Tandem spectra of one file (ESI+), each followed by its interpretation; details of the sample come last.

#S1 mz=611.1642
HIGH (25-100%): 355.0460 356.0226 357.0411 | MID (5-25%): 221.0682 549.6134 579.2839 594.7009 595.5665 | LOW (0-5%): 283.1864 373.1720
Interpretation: Reads as siloxane background ion. A better scan would help confirm this. Confidence 0.93. Elutes at 1616 s.

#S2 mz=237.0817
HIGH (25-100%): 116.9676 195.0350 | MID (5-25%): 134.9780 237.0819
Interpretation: Reads as calcium adduct ion (CaC8H21O3S+). Confidence 0.93. Elutes at 1469 s.

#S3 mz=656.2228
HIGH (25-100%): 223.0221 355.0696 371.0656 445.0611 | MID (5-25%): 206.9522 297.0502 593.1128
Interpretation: Reads as siloxane background ion. A better scan would help confirm this. Confidence 0.93. Elutes at 1584 s.

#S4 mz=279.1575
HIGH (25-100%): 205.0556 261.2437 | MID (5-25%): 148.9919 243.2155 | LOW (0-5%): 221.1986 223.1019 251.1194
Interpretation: The ion is C16H23O4+. A better scan would help confirm this. Some main peaks are unassigned, so the spectrum may be mixed. Elutes at 1553 s.

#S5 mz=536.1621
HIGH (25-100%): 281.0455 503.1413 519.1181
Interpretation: Reads as siloxane background ion. A better scan would help confirm this. Confidence 0.93. Elutes at 1580 s.

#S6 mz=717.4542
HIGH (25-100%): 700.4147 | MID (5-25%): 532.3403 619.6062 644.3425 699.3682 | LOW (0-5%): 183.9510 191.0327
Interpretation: Ion formula probably C42H61N4O6+. A better scan would help confirm this. Elutes at 1523 s.

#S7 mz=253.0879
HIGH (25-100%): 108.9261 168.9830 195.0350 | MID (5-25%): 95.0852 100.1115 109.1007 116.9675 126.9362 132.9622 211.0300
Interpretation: Low-mass fragments fit 109.1007 C8H13+, 95.0852 C7H11+. No confident formula. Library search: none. Elutes at 1624 s.

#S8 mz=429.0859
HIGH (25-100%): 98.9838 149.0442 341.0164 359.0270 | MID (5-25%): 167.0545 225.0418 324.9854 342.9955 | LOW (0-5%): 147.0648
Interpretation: Reads as siloxane background ion. Confidence 0.95. Elutes at 1509 s.

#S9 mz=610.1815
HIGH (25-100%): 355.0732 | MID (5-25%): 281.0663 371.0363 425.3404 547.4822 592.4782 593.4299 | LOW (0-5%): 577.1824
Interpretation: Reads as siloxane background ion. A better scan would help confirm this. Confidence 0.93. Elutes at 1563 s.

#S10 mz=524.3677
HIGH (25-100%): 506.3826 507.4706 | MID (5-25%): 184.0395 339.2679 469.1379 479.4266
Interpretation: The ion is C26H55NO7P+. A better scan would help confirm this. Some main peaks are unassigned, so the spectrum may be mixed. Elutes at 1511 s.

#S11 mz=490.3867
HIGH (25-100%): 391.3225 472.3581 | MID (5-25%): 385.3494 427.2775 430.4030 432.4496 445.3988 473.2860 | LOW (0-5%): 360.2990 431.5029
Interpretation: Ion formula probably C30H52NO4+. Confidence 0.66. Elutes at 1654 s.
Annotated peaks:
- m/z 391.3225 C28H41N+•
Structure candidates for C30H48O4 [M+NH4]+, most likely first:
- Hederagenin, CC1(C)CCC2(C(=O)O)CCC3(C)C(=CCC4C5(C)CCC(O)C(C)(CO)C5CCC43C)C2C1 (11%)
- Maslinic acid, CC1(C)CCC2(C(=O)O)CCC3(C)C(=CCC4C5(C)CC(O)C(O)C(C)(C)C5CCC43C)C2C1 (4%)
- Corosolic acid, CC1CCC2(C(=O)O)CCC3(C)C(=CCC4C5(C)CC(O)C(O)C(C)(C)C5CCC43C)C2C1C (3%)
- something else (82%)

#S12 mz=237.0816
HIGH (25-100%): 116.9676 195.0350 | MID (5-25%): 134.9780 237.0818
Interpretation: Reads as calcium adduct ion (CaC8H21O3S+). Confidence 0.93. Elutes at 1530 s.

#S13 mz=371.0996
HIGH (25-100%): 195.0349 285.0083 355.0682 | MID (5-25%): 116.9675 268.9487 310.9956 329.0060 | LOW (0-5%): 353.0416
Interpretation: Reads as siloxane background ion. A better scan would help confirm this. Confidence 0.93. Elutes at 1604 s.

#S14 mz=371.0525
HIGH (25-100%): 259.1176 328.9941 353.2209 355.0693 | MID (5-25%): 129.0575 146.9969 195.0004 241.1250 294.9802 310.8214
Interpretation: Reads as metal adduct ion. A better scan would help confirm this. Confidence 0.76. Elutes at 1483 s.

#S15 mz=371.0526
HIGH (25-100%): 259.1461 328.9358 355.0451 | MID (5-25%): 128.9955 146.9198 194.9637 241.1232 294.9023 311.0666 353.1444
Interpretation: Reads as metal adduct ion. A better scan would help confirm this. Confidence 0.75. Elutes at 1543 s.

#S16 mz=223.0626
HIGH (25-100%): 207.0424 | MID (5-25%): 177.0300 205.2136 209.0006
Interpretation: Reads as siloxane background ion. A better scan would help confirm this. Confidence 0.86. Elutes at 1597 s.

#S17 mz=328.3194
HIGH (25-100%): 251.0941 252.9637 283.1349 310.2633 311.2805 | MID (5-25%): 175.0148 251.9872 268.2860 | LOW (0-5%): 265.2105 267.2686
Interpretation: The ion is C20H42NO2+. Some main peaks are unassigned, so the spectrum may be mixed. Elutes at 1491 s.

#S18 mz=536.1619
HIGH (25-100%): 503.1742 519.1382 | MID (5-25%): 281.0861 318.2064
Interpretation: Reads as siloxane background ion. A better scan would help confirm this. Confidence 0.93. Elutes at 1519 s.

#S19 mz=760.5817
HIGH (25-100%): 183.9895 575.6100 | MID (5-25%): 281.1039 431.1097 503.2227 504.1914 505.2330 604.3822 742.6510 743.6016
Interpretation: Ion formula probably C42H83NO8P+. A better scan would help confirm this. Elutes at 1502 s.

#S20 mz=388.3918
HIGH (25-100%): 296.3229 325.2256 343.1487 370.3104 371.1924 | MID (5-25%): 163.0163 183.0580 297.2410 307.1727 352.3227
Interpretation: Ion formula probably C27H50N+. Elutes at 1552 s.

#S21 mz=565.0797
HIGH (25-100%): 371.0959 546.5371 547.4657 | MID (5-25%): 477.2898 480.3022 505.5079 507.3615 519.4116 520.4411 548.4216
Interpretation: Ion formula probably C16H27N2O16P2+. Some main peaks are unassigned, so the spectrum may be mixed. Elutes at 1538 s.

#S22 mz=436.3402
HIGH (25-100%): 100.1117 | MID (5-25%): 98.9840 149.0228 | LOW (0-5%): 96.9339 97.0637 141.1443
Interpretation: Low-mass fragments fit 100.1117 C6H14N+. Ranked ion formulas (unconfirmed): C26H46NO4+ (45% of fragment height). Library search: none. Elutes at 1620 s.

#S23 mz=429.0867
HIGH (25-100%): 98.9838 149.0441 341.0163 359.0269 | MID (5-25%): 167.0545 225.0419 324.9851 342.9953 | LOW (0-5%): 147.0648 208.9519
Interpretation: Reads as siloxane background ion. Confidence 0.95. Elutes at 1616 s.

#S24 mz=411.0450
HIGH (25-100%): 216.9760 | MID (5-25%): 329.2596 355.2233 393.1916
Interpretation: Reads as inorganic or metal-containing ion. Confidence 0.80. Elutes at 1635 s.

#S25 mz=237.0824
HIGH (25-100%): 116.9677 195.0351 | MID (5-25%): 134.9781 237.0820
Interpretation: Reads as calcium adduct ion (CaC8H21O3S+). Confidence 0.93. Elutes at 1595 s.

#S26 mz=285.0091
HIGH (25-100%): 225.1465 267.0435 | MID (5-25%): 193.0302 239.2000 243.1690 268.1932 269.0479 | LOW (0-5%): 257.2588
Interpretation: Reads as inorganic or metal-containing ion. A better scan would help confirm this. Confidence 0.78. Elutes at 1603 s.

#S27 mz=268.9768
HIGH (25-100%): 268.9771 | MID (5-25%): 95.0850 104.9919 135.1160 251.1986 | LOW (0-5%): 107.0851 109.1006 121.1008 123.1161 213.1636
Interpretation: No confident formula. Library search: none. Elutes at 1589 s.

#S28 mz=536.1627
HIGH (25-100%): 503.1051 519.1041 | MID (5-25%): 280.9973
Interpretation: Reads as siloxane background ion. A better scan would help confirm this. Confidence 0.93. Elutes at 1456 s.

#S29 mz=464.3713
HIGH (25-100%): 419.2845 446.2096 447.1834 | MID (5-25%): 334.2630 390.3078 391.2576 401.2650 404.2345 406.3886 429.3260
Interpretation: Ion formula probably C28H50NO4+. A better scan would help confirm this. Some main peaks are unassigned, so the spectrum may be mixed. Elutes at 1658 s.

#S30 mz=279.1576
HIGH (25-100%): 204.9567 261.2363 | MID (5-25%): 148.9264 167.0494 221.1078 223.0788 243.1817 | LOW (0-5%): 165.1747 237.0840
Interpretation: The ion is C16H23O4+. A better scan would help confirm this. Some main peaks are unassigned, so the spectrum may be mixed. Elutes at 1490 s.

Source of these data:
Organism or sample type: Mus musculus
MS platform: LTQ Orbitrap Velos Pro
Sample metadata: material: lung; method: lipidomics LC-MS/MS positive mode, LTQ Orbitrap Velos Pro; time: 1 days
Study: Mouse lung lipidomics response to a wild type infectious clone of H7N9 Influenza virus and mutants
